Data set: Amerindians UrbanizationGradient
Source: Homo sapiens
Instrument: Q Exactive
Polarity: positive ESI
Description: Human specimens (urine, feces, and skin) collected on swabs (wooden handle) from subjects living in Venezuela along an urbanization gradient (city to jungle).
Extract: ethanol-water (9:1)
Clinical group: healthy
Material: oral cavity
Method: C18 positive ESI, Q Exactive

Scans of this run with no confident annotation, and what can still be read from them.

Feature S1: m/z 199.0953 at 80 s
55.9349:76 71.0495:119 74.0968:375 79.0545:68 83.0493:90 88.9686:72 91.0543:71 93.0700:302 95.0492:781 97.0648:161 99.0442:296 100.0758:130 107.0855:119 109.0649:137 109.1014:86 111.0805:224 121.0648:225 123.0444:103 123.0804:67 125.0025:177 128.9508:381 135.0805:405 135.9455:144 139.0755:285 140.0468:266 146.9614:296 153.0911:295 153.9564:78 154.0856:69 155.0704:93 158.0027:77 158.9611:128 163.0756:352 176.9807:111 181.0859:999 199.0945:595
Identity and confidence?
Losses from the precursor: H2O to 181.0859, CH2O2 to 153.0911, C2H4O2 to 139.0755, CH2O2 + H2O to 135.0805. By mass alone: 123.0444 C7H7O2+, 109.1014 C8H13+, 107.0855 C8H11+, 93.0700 C7H9+, 91.0543 C7H7+, 79.0545 C6H7+, 71.0495 C4H7O+. No confident formula. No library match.

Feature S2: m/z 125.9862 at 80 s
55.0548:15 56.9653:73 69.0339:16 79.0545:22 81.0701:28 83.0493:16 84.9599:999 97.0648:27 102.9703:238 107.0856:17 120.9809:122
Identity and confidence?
Reads as calcium adduct ion (CaC3H4NO2+). Confidence 0.65.

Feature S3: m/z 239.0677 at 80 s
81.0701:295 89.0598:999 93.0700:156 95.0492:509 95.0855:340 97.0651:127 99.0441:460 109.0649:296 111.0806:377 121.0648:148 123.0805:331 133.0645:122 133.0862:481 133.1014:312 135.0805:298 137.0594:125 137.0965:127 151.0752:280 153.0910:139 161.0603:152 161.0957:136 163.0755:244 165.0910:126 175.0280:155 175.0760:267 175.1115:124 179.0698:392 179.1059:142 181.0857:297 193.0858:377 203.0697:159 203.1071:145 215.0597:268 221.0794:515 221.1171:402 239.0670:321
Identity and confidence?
By mass alone: 95.0855 C7H11+, 93.0700 C7H9+, 89.0598 C4H9O2+, 81.0701 C6H9+. Possible markers: 89.0598 (polyethylene glycol unit). No confident formula. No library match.

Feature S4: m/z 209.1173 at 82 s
55.0184:150[C3H3O+] 56.9653:166 59.0497:139[C3H7O+] 71.0495:202[C4H7O+] 81.0700:183[C6H9+] 84.9599:999 93.0699:166[C7H9+] 95.0494:226[C6H7O+] 95.0855:172[C7H11+] 96.0444:287 97.0285:144[C5H5O2+] 99.0441:328[C5H7O2+] 102.9704:237 103.0755:141[C5H11O2+] 105.0700:188[C8H9+] 107.0856:299[C8H11+] 109.0649:888[C7H9O+] 109.1014:145[C8H13+] 111.0805:186[C7H11O+] 121.0652:252[C8H9O+] 121.1011:283 123.0804:266 131.0856:234[C10H11+] 136.0760:402 143.9969:469 145.1011:186[C11H13+] 149.0596:321[C9H9O2+] 149.0964:679[C10H13O+] 151.0755:915[C9H11O2+] 151.1120:144[C10H15O+] 155.1067:917[C9H15O2+] 163.0756:147[C10H11O2+] 163.1120:154[C11H15O+] 177.0547:229 191.0700:165 191.1067:314[C12H15O2+]
Annotation?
Composition C12H17O3+; not identified further. Confidence 1.00.

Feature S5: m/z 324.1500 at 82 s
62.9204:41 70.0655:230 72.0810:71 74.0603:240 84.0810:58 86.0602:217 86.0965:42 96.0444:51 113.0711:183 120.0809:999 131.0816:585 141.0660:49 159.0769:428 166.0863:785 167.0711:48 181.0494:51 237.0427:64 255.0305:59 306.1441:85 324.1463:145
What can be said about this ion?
By mass alone: 131.0816 C5H11N2O2+, 120.0809 C8H10N+, 113.0711 C5H9N2O+, 86.0602 C4H8NO+, 84.0810 C5H10N+, 74.0603 C3H8NO+, 72.0810 C4H10N+, 70.0655 C4H8N+. Possible markers: 120.0809 (phenylalanine immonium), 70.0655 (proline immonium). No confident formula. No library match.

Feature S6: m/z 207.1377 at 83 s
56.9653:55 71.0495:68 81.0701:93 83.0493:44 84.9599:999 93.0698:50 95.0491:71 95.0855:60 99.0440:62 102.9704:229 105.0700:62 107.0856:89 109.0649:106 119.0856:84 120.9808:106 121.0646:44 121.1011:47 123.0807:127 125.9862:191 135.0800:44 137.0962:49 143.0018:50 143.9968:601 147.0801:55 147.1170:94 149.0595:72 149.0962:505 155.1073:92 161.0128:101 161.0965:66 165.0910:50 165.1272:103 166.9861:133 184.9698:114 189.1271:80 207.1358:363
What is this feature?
Composition C13H19O2+; not identified further. Some main peaks are unassigned, so the spectrum may be mixed.

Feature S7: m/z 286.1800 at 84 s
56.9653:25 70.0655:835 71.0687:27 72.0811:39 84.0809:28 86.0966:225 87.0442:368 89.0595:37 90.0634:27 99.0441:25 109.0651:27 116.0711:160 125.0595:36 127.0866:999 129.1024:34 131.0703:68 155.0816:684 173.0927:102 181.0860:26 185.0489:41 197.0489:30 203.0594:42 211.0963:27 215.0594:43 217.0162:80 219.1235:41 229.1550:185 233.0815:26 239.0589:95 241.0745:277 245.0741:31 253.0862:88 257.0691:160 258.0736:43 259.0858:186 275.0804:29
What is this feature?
Tentative composition C18H24NO2+. This scan alone may not settle the call. Some main peaks are unassigned, so the spectrum may be mixed.

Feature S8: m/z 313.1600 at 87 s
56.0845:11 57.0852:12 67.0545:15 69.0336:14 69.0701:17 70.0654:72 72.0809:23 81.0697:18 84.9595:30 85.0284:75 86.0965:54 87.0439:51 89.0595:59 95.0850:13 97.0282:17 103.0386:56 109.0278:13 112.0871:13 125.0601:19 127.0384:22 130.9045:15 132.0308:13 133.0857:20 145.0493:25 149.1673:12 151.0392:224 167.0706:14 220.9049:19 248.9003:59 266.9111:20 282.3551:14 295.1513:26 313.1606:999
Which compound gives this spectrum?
By mass alone: 125.0601 C7H9O2+, 103.0386 C4H7O3+, 95.0850 C7H11+, 89.0595 C4H9O2+, 87.0439 C4H7O2+, 86.0965 C5H12N+, 85.0284 C4H5O2+, 81.0697 C6H9+, 72.0809 C4H10N+, 70.0654 C4H8N+, 69.0701 C5H9+, 67.0545 C5H7+. Possible markers: 89.0595 (polyethylene glycol unit), 86.0965 (leucine or isoleucine immonium), 70.0654 (proline immonium). No confident formula. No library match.

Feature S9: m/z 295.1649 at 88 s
84.0446:37 86.0966:999[C5H12N+] 87.0998:16 101.0710:21 120.0809:221[C8H10N+] 130.0501:14 131.0494:12 136.0758:103[C8H10NO+] 165.0549:58[C9H9O3+] 166.0865:142[C9H12NO2+] 182.0813:130[C9H12NO3+] 186.0915:18 232.0971:13 249.1598:12 278.1019:12 295.1649:51[C15H23N2O4+ precursor]
What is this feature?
[M+H]+ of C15H22N2O4; a weak lead is H-Leu-Tyr-OH, CC(C)CC(N)C(=O)NC(Cc1ccc(O)cc1)C(=O)O or something close to it. Likely class: Carboxylic acids and derivatives. Confidence 0.55.
Possible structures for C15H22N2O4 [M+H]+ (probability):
- 0.55 H-Leu-Tyr-OH, CC(C)CC(N)C(=O)NC(Cc1ccc(O)cc1)C(=O)O
- 0.11 Ile-Tyr, CCC(C)C(N)C(=O)NC(Cc1ccc(O)cc1)C(=O)O
- 0.34 other

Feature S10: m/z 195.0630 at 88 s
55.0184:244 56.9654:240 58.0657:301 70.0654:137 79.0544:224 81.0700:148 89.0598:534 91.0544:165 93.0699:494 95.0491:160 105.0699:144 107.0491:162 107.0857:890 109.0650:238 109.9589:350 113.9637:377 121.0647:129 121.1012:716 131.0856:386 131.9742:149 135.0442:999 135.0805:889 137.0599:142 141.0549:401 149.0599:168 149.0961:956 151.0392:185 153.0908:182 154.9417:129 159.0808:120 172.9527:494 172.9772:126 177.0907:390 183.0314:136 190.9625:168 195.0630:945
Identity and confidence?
By mass alone: 93.0699 C7H9+, 89.0598 C4H9O2+, 81.0700 C6H9+, 79.0544 C6H7+, 58.0657 C3H8N+, 55.0184 C3H3O+. Possible markers: 89.0598 (polyethylene glycol unit). No confident formula. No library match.

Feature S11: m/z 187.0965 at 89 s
55.9350:50 56.9653:38 70.0655:34 79.0544:102[C6H7+] 81.0701:250[C6H9+] 84.9598:62 85.0651:46[C5H9O+] 86.0966:42 88.0218:47 95.0856:333[C7H11+] 97.0650:47[C6H9O+] 99.0805:80[C6H11O+] 105.0699:112[C8H9+] 107.0856:40 109.0285:62[C6H5O2+] 109.0649:152[C7H9O+] 110.0680:41 111.0442:83[C6H7O2+] 123.0805:999 123.9455:44 124.0839:43 127.0390:427[C6H7O3+] 127.0755:93[C7H11O2+] 128.9506:42 129.0909:73[C7H13O2+] 141.0546:158[C7H9O3+] 141.0911:159[C8H13O2+] 151.0755:500[C9H11O2+] 152.0788:45 154.0583:51 155.0340:854 163.9406:69 169.0862:283[C9H13O3+] 170.1540:55 181.9514:41 187.0976:64[C9H15O4+ precursor]
What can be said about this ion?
Ion C9H15O4+, likely [M+H]+ of C9H14O4; structure open. Confidence 0.88.

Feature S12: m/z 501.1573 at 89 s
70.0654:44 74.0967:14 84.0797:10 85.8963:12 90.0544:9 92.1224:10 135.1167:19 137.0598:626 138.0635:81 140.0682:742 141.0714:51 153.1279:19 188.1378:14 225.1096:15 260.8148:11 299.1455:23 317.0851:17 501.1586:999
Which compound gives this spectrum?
Tentative composition C20H30NaO13+. This scan alone may not settle the call.

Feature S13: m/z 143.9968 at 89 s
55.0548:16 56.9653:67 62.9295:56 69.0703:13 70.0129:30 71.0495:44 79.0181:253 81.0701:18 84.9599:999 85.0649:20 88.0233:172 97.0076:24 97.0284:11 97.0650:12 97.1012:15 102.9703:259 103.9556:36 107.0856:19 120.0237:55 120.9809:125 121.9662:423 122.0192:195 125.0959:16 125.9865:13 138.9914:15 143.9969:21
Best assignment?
Likely inorganic or metal-containing ion. Confidence 0.80.

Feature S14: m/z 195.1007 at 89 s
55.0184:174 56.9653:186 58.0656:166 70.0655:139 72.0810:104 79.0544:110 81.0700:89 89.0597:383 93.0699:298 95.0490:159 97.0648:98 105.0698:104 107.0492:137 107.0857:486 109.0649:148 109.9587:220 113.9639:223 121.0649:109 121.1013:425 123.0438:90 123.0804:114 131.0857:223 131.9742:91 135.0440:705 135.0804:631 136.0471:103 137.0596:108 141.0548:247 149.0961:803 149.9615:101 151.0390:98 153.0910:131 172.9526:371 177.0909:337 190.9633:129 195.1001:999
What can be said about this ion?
Losses from the precursor: H2O to 177.0909, CH2O2 to 149.0961, C2H4O2 to 135.0804, CH2O2 + H2O to 131.0857. By mass alone: 131.0857 C10H11+, 107.0857 C8H11+, 105.0698 C8H9+, 93.0699 C7H9+, 89.0597 C4H9O2+, 81.0700 C6H9+, 79.0544 C6H7+, 72.0810 C4H10N+, 70.0655 C4H8N+, 58.0656 C3H8N+, 55.0184 C3H3O+. Possible markers: 89.0597 (polyethylene glycol unit), 70.0655 (proline immonium). No confident formula. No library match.

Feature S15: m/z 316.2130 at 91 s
57.0705:22 58.0656:35[C3H8N+] 69.0702:10 70.0655:82[C4H8N+] 72.0810:25 81.0701:34[C6H9+] 84.0811:58[C5H10N+] 85.0649:55[C5H9O+] 86.0966:148[C5H12N+] 87.0442:85[C4H7O2+] 99.0441:47[C5H7O2+] 102.0914:205[C5H12NO+] 115.0389:66[C5H7O3+] 116.0707:217[C5H10NO2+] 123.1169:102[C9H15+] 144.0655:23 153.0546:11 159.0654:180[C7H11O4+] 165.0547:20 165.0913:11 170.0570:24 173.1287:106 175.0970:12 176.0919:186[C7H14NO4+] 184.1692:22 185.0802:10 197.0807:10 199.1805:35 201.1242:10 216.1233:819[C10H18NO4+] 217.1264:43 227.1751:20 260.1497:10 263.0908:38 281.1014:12 316.2117:999[C16H30NO5+ precursor]
Which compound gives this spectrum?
Tentatively COC(=O)CCC(=O)OCCN1C(C)(C)CC(O)CC1(C)C (C16H29NO5, [M+H]+). Confidence 0.63.
Possible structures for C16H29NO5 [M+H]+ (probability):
- 0.63 COC(=O)CCC(=O)OCCN1C(C)(C)CC(O)CC1(C)C
- 0.07 C=C(CC(=O)OC)OOCCN1C(C)(C)CC(O)CC1(C)C
- 0.03 COC(=O)CCC(=O)OCCN1C(C)(C)CCC(O)C1(C)C
- 0.27 other

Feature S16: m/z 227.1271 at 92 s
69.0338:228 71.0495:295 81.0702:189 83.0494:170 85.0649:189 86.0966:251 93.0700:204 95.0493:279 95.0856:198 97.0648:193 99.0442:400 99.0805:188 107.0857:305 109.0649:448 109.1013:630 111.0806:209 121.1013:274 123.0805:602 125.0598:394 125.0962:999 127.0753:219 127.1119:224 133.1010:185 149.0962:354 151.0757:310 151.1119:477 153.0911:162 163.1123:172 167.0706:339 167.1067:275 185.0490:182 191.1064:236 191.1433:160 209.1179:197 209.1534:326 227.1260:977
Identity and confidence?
Losses from the precursor: H2O to 209.1179, 2 H2O to 191.1064, C2H4O2 to 167.1067, C5H8O4 to 95.0856. By mass alone: 163.1123 C11H15O+, 109.1013 C8H13+, 107.0857 C8H11+, 95.0856 C7H11+, 93.0700 C7H9+, 86.0966 C5H12N+, 81.0702 C6H9+, 71.0495 C4H7O+, 69.0338 C4H5O+. Possible markers: 86.0966 (leucine or isoleucine immonium). No confident formula. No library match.
